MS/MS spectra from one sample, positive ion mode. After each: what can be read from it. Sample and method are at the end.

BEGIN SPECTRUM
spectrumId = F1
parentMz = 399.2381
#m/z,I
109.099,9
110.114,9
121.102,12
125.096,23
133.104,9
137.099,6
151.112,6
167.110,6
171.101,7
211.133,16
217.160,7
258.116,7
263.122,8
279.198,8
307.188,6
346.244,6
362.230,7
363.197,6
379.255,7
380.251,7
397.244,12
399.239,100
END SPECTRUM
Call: Ion formula probably C21H35O7+. Observed at 4.8 min.

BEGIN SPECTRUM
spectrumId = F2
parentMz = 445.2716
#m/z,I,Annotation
95.085,4,C7H11+
151.075,7,C9H11O2+
157.087,6,C8H13O3+
188.035,4,
189.113,4,
199.133,4,C11H19O3+
206.047,36,
207.045,4,
227.129,6,C12H19O4+
240.231,60,C15H30NO+
241.145,11,C13H21O4+
241.235,11,
245.135,5,C10H22NaO5+
283.156,6,C12H27O5S+
307.273,9,
391.280,5,
409.219,5,
411.236,6,
425.259,7,
427.267,5,
429.250,11,
445.271,100,C20H42N2NaO5S+ precursor
END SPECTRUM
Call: [M+Na]+ of C20H42N2O5S; a weak lead is CCCCCCCCCCCC(=O)NCCC[N+](C)(C)CC(O)CS(=O)(=O)[O-] or something close to it. This ion alone may not settle the call. Confidence 0.69. Observed at 4.8 min.

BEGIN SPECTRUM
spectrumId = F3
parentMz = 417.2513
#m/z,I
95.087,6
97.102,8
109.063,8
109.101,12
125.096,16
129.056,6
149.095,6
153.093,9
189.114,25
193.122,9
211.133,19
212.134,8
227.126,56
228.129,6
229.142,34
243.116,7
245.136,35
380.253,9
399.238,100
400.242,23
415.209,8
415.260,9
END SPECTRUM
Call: Losses from the precursor: H2O to 399.238. Fragments with one fitting formula: 109.101 C8H13+, 97.102 C7H13+. Observed at 4.8 min.

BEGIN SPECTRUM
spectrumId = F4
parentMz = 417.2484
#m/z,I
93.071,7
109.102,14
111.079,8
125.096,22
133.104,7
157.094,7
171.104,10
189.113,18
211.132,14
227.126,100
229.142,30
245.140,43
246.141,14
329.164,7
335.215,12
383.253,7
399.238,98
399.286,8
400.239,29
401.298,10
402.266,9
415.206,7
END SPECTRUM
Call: Losses from the precursor: H2O to 399.238. Fragments with one fitting formula: 109.102 C8H13+. Ranked ion formulas (unconfirmed): C22H33N4O4+ (70% of fragment height). Observed at 4.9 min.

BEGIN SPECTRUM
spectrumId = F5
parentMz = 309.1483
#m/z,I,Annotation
105.068,3,
107.048,3,C7H7O+
123.082,2,
133.065,8,C9H9O+
137.059,10,C8H9O2+
147.079,6,C10H11O+
161.061,4,
162.064,8,
163.075,2,C10H11O2+
183.082,3,
185.095,6,C13H13O+
207.080,7,C15H11O+
229.088,5,
235.076,16,C16H11O2+
252.081,3,
255.100,4,C16H15O3+
256.105,3,
267.101,5,C17H15O3+
277.120,5,C19H17O2+
291.195,8,
293.207,5,
309.149,100,C20H21O3+ precursor
END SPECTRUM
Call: Ion C20H21O3+, likely [M+H]+ of C20H20O3; structure open. Confidence 0.86. Observed at 5.0 min.

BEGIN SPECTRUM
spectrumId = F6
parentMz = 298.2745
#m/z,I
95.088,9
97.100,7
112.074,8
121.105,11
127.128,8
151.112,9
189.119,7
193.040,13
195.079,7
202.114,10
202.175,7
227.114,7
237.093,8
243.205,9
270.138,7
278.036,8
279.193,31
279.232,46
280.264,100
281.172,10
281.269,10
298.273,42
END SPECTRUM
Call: Composition C18H36NO2+; not identified further. Observed at 5.1 min.

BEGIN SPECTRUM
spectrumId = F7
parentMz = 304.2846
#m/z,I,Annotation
90.053,1,
96.077,1,
99.083,2,
125.095,2,C8H13O+
127.075,1,C7H11O2+
151.160,1,
199.071,1,
238.252,3,C16H32N+
240.268,3,C16H34N+
245.053,2,
250.253,2,C17H32N+
251.199,1,
256.266,3,
261.073,2,
268.265,17,C17H34NO+
269.266,4,
286.274,17,C17H36NO2+
287.156,2,
287.213,1,
287.275,3,
302.169,2,
304.286,100,C17H38NO3+ precursor
END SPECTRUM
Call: Ion formula probably C17H38NO3+. Confidence 0.88. Observed at 5.2 min.

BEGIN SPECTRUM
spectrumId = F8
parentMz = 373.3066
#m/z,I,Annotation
127.079,1,
148.098,3,
187.112,1,
193.122,2,
209.121,1,
226.217,100,C14H28NO+
227.221,16,
228.231,1,
240.233,1,
286.170,1,
301.219,1,
339.216,1,
354.297,1,
371.209,1,
371.239,3,
373.308,65,C20H41N2O4+ precursor
END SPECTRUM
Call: [M+H]+ of C20H40N2O4; a weak lead is CCCCCCCCCCCC(=O)NCCN(CCO)CCC(=O)OC or something close to it. Confidence 0.51. Observed at 5.2 min.
Possible structures for C20H40N2O4 [M+H]+ (probability): CCCCCCCCCCCC(=O)NCCN(CCO)CCC(=O)OC 36% | CCCCCCCCCCCC(=O)NCCN(CCO)CCOC(C)=O (in silico) 4% | CCCCCCCCCCCC(=O)NCCN(CCO)CCCC(=O)O 4% | not listed 56%

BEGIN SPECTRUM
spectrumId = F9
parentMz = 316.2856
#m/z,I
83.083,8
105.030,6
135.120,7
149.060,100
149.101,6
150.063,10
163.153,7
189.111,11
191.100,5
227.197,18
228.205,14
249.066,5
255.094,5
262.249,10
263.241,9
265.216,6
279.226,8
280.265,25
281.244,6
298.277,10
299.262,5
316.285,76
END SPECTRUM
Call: Ion formula probably C18H38NO3+. Observed at 5.2 min.

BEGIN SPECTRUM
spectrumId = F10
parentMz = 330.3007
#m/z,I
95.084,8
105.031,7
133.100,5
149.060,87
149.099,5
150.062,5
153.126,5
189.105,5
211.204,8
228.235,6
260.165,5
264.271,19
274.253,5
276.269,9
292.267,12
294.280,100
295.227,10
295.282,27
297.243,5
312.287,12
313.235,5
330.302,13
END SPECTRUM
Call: Composition C19H40NO3+; not identified further. Observed at 5.3 min.

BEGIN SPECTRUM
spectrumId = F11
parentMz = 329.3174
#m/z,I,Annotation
95.087,2,
99.079,2,
123.119,2,
125.096,2,
138.099,1,
149.060,12,
165.081,1,
171.113,2,
183.140,2,
209.126,1,
211.133,2,
268.264,100,C17H34NO+
269.267,23,
277.213,3,
293.208,4,
295.231,9,
302.229,1,
311.131,3,
311.189,2,
327.099,2,
327.343,2,
329.317,59,C19H41N2O2+ precursor
END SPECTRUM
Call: Ion C19H41N2O2+, likely [M+H]+ of C19H40N2O2; structure open. A better scan would help confirm this. Confidence 0.86. Observed at 5.5 min.
Possible structures for C19H40N2O2 [M+H]+ (probability): N,N-dimethyl-3-(tetradecanoylamino)propan-1-amine oxide, CCCCCCCCCCCCCC(=O)NCCC[N+](C)(C)[O-] 30% | 6-(2-hydroxyethylamino)-N-undecylhexanamide, CCCCCCCCCCCNC(=O)CCCCCNCCO 3% | not listed 67%

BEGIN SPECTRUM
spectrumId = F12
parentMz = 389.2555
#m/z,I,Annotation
97.040,5,
125.096,8,C8H13O+
127.110,13,C8H15O+
155.108,7,
163.111,6,C11H15O+
171.040,6,
171.102,11,C9H15O3+
189.113,27,C9H17O4+
201.149,100,C11H21O3+
201.184,6,C12H25O2+
202.150,14,
227.127,49,C12H19O4+
228.127,9,
245.138,85,C12H21O5+
246.139,7,
247.130,6,
353.237,6,
371.240,85,C20H35O6+
372.242,12,
381.729,6,
387.236,10,
389.253,49,C20H37O7+ precursor
END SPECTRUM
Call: Ion formula probably C20H37O7+. Observed at 5.7 min.

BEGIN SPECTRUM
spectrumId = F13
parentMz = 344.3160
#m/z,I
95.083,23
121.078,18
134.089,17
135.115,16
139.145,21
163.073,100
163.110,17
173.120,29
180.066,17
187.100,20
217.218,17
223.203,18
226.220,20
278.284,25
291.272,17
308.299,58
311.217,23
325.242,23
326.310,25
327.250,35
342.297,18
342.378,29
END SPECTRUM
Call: Composition C20H42NO3+; not identified further. Much of the strong signal is not assigned to this ion. Observed at 5.7 min.

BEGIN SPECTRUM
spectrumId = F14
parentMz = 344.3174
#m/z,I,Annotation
105.035,9,
147.118,3,
149.133,4,C11H17+
163.073,14,
163.109,3,
163.149,3,
173.162,3,
226.216,4,C14H28NO+
255.231,86,C16H31O2+
256.239,13,
263.281,4,
282.280,99,C18H36NO+
283.284,31,
291.266,5,C20H35O+
309.290,3,
325.141,3,
325.232,5,
326.307,16,C20H40NO2+
327.214,4,
327.311,4,
328.314,3,
344.316,100,C20H42NO3+ precursor
END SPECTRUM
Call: Ion formula probably C20H42NO3+. Confidence 0.74. Observed at 5.9 min.

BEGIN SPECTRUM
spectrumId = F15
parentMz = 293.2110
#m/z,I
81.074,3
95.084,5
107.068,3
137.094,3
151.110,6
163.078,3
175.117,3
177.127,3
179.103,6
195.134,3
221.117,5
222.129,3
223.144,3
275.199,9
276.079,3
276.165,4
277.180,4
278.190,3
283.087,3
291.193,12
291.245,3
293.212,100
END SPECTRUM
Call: Composition C18H29O3+; not identified further. Observed at 5.9 min.

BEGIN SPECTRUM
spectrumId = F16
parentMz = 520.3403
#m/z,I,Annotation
98.987,2,
104.109,15,
124.999,5,C2H6O4P+
184.073,88,C5H15NO4P+
185.075,7,
193.119,2,
201.161,2,
209.159,2,
213.163,2,
228.135,2,
277.213,2,
337.269,4,
346.253,2,
347.216,2,
441.316,3,
502.331,8,C26H49NO6P+
503.337,4,
504.379,2,
517.295,5,
518.319,5,
518.389,4,
520.339,100,C26H51NO7P+ precursor
END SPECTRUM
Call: Likely the lipid LPC 18:2 (C26H50NO7P, [M+H]+). A better scan would help confirm this. Confidence 0.70. Observed at 5.9 min.

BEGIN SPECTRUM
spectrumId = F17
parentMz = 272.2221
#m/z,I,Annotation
90.055,100,C3H8NO2+
90.088,2,
91.059,4,
95.085,5,C7H11+
109.101,4,C8H13+
123.115,4,
127.077,2,
135.116,2,
139.074,2,
141.086,1,
151.069,1,
164.152,2,
165.161,2,
183.174,10,C12H23O+
219.209,2,
225.218,1,
237.181,2,
237.221,4,
237.278,1,
255.231,5,
257.210,1,
272.222,46,C15H30NO3+ precursor
END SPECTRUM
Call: [M+H]+ of C15H29NO3; probably 2-(dodecanoylamino)propanoic acid, CCCCCCCCCCCC(=O)NC(C)C(=O)O or a near isomer. Confidence 0.80. Observed at 6.0 min.
Possible structures for C15H29NO3 [M+H]+ (probability): 2-(dodecanoylamino)propanoic acid, CCCCCCCCCCCC(=O)NC(C)C(=O)O 39% | N-Dodecanoyl-N-methylglycine, CCCCCCCCCCCC(=O)N(C)CC(=O)O 17% | not listed 44%

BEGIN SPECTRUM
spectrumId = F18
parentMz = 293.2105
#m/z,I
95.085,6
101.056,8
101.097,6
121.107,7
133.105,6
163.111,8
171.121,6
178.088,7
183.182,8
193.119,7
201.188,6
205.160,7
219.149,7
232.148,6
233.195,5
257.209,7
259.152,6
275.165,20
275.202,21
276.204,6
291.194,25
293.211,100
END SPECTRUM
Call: Ion formula probably C18H29O3+. Observed at 6.0 min.

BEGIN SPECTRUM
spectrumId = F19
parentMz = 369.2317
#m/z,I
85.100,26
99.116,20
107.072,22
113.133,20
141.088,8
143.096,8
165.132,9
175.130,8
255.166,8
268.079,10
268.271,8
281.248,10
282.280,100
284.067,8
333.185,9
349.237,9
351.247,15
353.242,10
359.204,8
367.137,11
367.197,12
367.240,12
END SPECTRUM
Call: Fragments with one fitting formula: 113.133 C8H17+, 99.116 C7H15+, 85.100 C6H13+. Observed at 6.0 min.

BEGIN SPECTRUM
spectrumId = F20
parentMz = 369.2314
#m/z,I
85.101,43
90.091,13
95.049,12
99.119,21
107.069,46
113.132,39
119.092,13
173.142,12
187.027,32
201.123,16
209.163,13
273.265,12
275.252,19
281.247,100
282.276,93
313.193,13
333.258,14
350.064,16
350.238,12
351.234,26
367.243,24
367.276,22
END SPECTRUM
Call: Fragments with one fitting formula: 113.132 C8H17+, 90.091 C4H12NO+, 85.101 C6H13+. Observed at 6.0 min.

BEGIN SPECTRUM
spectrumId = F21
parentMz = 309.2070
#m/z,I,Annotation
93.067,7,
117.089,8,
125.093,10,
135.077,7,
143.067,8,
153.090,9,C9H13O2+
165.090,30,C10H13O2+
166.095,10,
171.098,8,
181.136,7,
189.124,8,
193.122,79,C12H17O2+
194.120,10,
234.158,8,
247.201,9,
273.187,11,C18H25O2+
275.203,8,
291.197,100,C18H27O3+
292.200,22,
293.210,23,
293.240,9,
309.203,20,C18H29O4+ precursor
END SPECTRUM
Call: Ion C18H29O4+, likely [M+H]+ of C18H28O4; structure open. A better scan would help confirm this. Confidence 0.75. Observed at 6.0 min.

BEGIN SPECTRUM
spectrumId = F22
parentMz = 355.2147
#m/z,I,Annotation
85.102,3,
95.083,10,
107.070,100,C4H11O3+
108.075,3,
109.099,5,
127.113,5,C8H15O+
137.130,5,
139.111,3,
165.089,5,
167.109,5,
187.025,14,C4H11O6S+
205.043,4,
263.235,9,
269.256,3,
275.259,16,C16H35O3+
282.277,6,
296.295,46,
297.308,4,
302.216,3,
337.270,3,
353.234,8,
353.263,5,
END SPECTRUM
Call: Ion formula probably C16H35O6S+. Confidence 0.58. Observed at 6.1 min.
Possible structures for C16H34O6S [M+H]+ (probability): 2-(2-dodecoxyethoxy)ethyl hydrogen sulfate, CCCCCCCCCCCCOCCOCCOS(=O)(=O)O 38% | dodecyl 2-(2-hydroxyethoxy)ethyl sulfate, CCCCCCCCCCCCOS(=O)(=O)OCCOCCO 12% | not listed 50%

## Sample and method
Source given for the study: Homo sapiens
MS platform: maXis
Preparation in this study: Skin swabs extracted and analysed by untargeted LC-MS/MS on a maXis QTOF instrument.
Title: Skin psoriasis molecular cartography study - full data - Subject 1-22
Keywords: Skin, Psoriasis
Repository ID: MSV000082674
